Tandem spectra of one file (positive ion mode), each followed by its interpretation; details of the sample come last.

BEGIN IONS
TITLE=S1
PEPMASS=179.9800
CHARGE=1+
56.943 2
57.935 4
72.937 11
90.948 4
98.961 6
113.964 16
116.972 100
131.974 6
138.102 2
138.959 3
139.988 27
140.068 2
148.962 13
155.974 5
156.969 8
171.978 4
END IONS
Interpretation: Likely inorganic or metal-containing ion. Retention 8.7 min.

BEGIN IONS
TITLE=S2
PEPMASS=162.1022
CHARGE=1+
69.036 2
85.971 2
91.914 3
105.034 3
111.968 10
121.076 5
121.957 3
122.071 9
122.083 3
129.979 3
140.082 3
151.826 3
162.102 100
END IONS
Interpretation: Best ion formula, uncertain: C9H12N3+. This spectrum alone may not be enough to confirm it. Retention 8.7 min.

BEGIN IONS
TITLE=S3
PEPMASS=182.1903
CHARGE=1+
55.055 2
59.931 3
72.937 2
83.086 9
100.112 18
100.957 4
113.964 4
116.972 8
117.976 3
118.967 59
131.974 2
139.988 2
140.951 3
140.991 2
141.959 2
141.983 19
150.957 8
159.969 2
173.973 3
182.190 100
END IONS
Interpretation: Composition C12H24N+; not identified further. Retention 8.7 min.

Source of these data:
MS platform: Q Exactive
Method: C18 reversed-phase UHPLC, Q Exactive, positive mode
Run type: blank
Title: SEED - Rat Cecum
Tags: SEED, CMI, rat, cecum
MassIVE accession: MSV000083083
